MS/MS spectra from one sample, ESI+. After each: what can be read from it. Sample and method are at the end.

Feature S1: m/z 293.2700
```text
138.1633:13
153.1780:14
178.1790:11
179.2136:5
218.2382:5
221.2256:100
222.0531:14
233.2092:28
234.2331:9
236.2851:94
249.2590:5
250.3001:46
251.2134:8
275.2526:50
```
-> Composition C17H33N4+; not identified further. This scan alone may not settle the call. Much of the strong signal is not assigned to this ion. Observed at 5156 s.

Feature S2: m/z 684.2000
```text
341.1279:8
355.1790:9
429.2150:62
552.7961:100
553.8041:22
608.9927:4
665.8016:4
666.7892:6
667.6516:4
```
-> Likely siloxane background ion. This scan alone may not settle the call. Estimated probability 0.93. Observed at 5115 s.

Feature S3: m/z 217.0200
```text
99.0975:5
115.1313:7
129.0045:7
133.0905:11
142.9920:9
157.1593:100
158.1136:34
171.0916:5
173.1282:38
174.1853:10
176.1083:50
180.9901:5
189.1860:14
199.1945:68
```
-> Unassigned. Observed at 5153 s.

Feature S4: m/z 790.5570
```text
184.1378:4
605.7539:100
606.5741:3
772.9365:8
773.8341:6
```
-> Composition C42H81NO10P+; not identified further. This scan alone may not settle the call. Much of the strong signal is not assigned to this ion. Observed at 5157 s.

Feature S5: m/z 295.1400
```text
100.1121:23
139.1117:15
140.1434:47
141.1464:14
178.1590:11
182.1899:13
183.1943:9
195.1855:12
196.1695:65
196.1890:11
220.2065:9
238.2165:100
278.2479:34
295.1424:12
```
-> Low-mass fragments fit 140.1434 C9H18N+, 100.1121 C6H14N+. Observed at 5151 s.

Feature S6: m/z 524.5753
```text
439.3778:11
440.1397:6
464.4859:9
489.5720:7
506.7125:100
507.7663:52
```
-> Tentative composition C35H74NO+. Observed at 5146 s.

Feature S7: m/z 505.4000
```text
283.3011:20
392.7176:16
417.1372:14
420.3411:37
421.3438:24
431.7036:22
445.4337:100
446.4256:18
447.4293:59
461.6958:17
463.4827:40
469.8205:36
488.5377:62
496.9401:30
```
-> Tentative composition C30H53N2O4+. This scan alone may not settle the call. Observed at 5155 s.

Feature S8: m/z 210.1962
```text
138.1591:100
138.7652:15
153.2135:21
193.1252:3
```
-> Composition C12H24N3+; not identified further. This scan alone may not settle the call. Much of the strong signal is not assigned to this ion. Observed at 5130 s.

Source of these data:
Sample origin: Homo sapiens
Acquired on: LTQ Orbitrap Velos
Study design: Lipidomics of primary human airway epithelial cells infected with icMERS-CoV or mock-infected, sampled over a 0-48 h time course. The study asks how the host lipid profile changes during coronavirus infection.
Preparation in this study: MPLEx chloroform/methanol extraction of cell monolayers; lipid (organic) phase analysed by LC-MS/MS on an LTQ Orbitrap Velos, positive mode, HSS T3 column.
Run details: treatment: icMERS-CoV infection; time: 48 h; material: primary human airway epithelial cells; method: lipidomics LC-MS/MS positive mode, HSS T3 column, LTQ Orbitrap Velos
Dataset: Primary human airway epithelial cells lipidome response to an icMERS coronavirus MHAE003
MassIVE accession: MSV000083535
